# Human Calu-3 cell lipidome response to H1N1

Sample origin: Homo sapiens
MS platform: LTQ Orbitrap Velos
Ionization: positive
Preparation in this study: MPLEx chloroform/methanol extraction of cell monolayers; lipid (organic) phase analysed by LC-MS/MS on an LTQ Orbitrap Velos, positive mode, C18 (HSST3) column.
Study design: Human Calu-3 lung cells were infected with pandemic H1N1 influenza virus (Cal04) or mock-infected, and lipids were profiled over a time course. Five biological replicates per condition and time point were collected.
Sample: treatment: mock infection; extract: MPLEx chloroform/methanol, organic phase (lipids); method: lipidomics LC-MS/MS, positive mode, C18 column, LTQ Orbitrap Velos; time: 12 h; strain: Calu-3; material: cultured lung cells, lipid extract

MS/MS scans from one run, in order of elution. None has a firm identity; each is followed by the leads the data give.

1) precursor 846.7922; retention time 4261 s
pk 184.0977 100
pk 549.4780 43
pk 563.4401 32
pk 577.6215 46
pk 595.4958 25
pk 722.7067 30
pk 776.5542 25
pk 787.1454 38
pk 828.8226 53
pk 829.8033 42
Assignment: Ion formula probably C54H104NO5+.

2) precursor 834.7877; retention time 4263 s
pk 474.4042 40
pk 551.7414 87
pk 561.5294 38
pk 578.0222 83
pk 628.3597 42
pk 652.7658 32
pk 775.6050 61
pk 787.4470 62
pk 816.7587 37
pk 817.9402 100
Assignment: Ion formula probably C53H104NO5+. This scan alone may not settle the call.

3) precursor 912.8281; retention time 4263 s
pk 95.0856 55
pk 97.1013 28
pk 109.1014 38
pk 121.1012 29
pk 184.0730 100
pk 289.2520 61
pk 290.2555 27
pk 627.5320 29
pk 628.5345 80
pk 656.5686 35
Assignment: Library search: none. No confident formula. By mass alone: 121.1012 C9H13+, 109.1014 C8H13+, 97.1013 C7H13+, 95.0856 C7H11+.

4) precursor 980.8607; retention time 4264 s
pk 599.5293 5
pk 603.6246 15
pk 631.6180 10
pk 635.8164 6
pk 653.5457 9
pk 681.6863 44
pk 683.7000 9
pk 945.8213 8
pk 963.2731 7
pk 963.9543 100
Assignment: Ion formula probably C63H114NO6+. Some main peaks are unassigned, so the spectrum may be mixed.

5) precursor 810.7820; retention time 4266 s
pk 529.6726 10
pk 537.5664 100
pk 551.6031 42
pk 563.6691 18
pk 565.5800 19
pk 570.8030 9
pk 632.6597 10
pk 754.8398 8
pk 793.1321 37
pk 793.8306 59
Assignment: Ion formula probably C51H102NO5+. The selected precursor is its M+2 isotope peak.

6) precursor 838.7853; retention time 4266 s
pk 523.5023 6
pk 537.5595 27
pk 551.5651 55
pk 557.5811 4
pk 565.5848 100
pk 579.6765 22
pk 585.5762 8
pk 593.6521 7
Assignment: Ion formula probably C52H104NO6+.

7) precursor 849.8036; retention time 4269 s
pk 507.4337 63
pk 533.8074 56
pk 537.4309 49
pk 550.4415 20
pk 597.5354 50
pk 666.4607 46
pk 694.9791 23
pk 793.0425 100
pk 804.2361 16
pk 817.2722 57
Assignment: Ion formula probably C53H105N2O5+. This ion alone may not settle the call.

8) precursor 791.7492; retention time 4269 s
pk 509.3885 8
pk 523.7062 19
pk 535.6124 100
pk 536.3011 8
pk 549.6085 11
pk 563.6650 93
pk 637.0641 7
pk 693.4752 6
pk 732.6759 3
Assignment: Ion formula probably C51H99O5+. This scan alone may not settle the call.

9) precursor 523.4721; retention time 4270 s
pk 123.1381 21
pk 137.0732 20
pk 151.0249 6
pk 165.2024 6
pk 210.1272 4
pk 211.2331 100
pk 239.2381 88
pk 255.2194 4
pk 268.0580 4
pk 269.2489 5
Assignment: Composition C33H63O4+; not identified further. This scan alone may not settle the call.

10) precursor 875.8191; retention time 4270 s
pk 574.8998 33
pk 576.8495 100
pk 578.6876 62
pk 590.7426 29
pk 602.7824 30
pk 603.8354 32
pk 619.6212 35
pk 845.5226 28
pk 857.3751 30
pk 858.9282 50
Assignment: Ion formula probably C55H107N2O5+. This ion alone may not settle the call.

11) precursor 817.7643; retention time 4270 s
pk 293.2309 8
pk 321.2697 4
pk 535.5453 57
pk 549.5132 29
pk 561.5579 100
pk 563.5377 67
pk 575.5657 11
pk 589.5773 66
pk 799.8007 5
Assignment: Ion formula probably C53H101O5+.
Fragment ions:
- 293.2309 C15H33O5+
- 535.5453 C36H71O2+
- 561.5579 C38H73O2+
- 563.5377 C37H71O3+

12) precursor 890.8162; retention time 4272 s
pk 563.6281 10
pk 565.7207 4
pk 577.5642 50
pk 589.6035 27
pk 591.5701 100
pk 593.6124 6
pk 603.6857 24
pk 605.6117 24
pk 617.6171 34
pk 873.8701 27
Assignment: Ion formula probably C56H108NO6+.

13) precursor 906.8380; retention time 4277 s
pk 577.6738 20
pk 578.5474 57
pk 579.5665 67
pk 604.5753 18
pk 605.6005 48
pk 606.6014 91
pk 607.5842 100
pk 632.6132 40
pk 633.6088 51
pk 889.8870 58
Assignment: Ion formula probably C57H110NO6+. The selected precursor is its M+2 isotope peak.

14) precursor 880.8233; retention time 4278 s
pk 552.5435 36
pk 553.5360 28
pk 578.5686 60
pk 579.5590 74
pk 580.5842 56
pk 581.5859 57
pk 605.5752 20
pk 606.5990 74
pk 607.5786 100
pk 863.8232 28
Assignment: Composition C55H108NO6+; not identified further. The selected precursor is its M+2 isotope peak.

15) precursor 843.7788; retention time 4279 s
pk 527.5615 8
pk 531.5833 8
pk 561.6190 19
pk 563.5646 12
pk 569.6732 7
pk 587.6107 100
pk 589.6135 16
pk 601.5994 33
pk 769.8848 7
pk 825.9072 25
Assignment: Ion formula probably C55H103O5+. This scan alone may not settle the call.

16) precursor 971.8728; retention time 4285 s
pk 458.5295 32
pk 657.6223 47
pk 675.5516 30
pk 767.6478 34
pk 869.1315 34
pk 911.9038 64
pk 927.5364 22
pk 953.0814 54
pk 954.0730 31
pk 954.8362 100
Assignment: Ion formula probably C61H115N2O6+. This ion alone may not settle the call.

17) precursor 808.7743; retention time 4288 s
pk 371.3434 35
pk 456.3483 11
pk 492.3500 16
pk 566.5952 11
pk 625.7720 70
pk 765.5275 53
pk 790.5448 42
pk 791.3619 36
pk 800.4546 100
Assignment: Ion formula probably C51H102NO5+. This scan alone may not settle the call.

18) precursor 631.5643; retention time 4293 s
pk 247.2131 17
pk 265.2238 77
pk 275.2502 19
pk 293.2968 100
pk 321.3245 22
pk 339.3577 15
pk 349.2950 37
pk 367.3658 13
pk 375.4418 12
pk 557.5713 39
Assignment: Composition C41H75O4+; not identified further. This scan alone may not settle the call.

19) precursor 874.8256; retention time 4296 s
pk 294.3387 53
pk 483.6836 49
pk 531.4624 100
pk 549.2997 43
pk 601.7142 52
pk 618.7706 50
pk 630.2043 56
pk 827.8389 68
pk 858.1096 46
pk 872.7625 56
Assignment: Ion formula probably C56H108NO5+. This scan alone may not settle the call. Some main peaks are unassigned, so the spectrum may be mixed.

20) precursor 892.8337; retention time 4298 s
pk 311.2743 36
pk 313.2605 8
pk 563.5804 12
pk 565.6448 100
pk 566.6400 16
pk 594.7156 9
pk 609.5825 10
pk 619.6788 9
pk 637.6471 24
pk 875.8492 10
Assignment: Ion formula probably C56H110NO6+.

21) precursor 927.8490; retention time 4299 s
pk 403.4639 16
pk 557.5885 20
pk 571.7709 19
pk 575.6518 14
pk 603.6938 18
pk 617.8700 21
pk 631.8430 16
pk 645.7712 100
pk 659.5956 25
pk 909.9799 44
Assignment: Ion formula probably C59H111N2O5+. This ion alone may not settle the call.

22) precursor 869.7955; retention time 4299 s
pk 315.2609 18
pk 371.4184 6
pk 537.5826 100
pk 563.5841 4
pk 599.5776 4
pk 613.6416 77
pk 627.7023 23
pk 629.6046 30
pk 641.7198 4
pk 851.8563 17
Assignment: Composition C57H105O5+; not identified further. This scan alone may not settle the call.

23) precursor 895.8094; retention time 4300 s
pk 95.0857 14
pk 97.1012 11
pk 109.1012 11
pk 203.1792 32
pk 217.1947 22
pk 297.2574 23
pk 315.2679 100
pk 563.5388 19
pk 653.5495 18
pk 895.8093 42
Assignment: Ion formula probably C54H107N2O7+. This ion alone may not settle the call. (p = 0.61).
Fragment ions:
- 95.0857 C7H11+
- 97.1012 C7H13+
- 109.1012 C8H13+
- 203.1792 C15H23+
- 217.1947 C16H25+
- 297.2574 C22H33+
- 315.2679 C22H35O+
- 563.5388 C37H71O3+
- 653.5495 C38H73N2O6+
- 895.8093 C54H107N2O7+ (precursor)

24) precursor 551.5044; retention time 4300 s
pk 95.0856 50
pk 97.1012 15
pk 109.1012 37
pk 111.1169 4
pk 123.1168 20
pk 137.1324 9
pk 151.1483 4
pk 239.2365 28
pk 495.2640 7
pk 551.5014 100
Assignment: Composition C35H67O4+; not identified further. Likely class: Glycerolipids. (p = 1.00).
Fragment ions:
- 95.0856 C7H11+
- 97.1012 C7H13+
- 109.1012 C8H13+
- 111.1169 C8H15+
- 123.1168 C9H15+
- 137.1324 C10H17+
- 151.1483 C11H19+
- 239.2365 C16H31O+
- 551.5014 C35H67O4+ (precursor)

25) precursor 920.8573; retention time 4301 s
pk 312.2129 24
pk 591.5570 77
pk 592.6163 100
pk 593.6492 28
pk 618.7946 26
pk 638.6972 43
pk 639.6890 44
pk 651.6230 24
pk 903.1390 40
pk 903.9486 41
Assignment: Ion formula probably C58H112NO6+. The selected precursor is its M+2 isotope peak.

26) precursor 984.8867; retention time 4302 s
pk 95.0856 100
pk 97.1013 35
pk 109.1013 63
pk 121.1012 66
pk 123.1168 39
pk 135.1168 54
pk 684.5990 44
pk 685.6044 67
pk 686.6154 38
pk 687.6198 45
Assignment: Ion formula probably C63H116NO6+.

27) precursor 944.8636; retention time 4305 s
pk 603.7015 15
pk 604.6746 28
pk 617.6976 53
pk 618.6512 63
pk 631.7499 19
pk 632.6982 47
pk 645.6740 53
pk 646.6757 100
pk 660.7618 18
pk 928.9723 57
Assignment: Ion formula probably C60H114NO6+.

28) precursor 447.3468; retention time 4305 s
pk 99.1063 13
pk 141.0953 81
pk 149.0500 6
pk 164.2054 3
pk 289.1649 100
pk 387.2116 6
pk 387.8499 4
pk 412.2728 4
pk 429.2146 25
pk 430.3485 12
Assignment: Ion formula probably C28H47O4+. Some main peaks are unassigned, so the spectrum may be mixed.

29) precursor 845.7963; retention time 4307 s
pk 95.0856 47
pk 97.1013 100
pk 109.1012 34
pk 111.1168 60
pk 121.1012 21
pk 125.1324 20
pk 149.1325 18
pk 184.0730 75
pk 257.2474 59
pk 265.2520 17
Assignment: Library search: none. No confident formula. By mass alone: 149.1325 C11H17+, 125.1324 C9H17+, 121.1012 C9H13+, 111.1168 C8H15+, 109.1012 C8H13+, 97.1013 C7H13+, 95.0856 C7H11+.

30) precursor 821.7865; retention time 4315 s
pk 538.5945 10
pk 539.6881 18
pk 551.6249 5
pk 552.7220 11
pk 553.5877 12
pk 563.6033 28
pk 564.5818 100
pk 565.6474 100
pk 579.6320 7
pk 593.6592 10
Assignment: Ion formula probably C53H103O5+. The selected precursor is its M+2 isotope peak.

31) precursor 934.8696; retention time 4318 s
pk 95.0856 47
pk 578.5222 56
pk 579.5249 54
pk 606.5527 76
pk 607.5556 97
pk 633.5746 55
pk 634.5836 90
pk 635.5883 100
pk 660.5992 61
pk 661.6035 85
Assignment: Ion formula probably C59H114NO6+. Likely class: Glycerolipids. The selected precursor is its M+2 isotope peak. (p = 0.87)

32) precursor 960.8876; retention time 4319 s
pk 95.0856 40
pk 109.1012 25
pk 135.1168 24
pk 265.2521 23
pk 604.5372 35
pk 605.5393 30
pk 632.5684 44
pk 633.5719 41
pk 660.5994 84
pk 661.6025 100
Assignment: Ion formula probably C61H116NO6+. The selected precursor is its M+2 isotope peak. (p = 0.67)

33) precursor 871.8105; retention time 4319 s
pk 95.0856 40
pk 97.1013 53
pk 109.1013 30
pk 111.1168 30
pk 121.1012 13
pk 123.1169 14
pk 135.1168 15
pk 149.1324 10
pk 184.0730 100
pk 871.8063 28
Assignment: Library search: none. No confident formula. By mass alone: 149.1324 C11H17+, 135.1168 C10H15+, 123.1169 C9H15+, 121.1012 C9H13+, 111.1168 C8H15+, 109.1013 C8H13+, 97.1013 C7H13+, 95.0856 C7H11+.

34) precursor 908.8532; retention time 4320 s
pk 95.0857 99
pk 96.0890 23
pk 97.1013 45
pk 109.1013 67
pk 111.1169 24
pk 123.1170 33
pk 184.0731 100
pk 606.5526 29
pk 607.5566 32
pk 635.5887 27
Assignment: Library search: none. No confident formula. By mass alone: 123.1170 C9H15+, 111.1169 C8H15+, 109.1013 C8H13+, 97.1013 C7H13+, 95.0857 C7H11+.
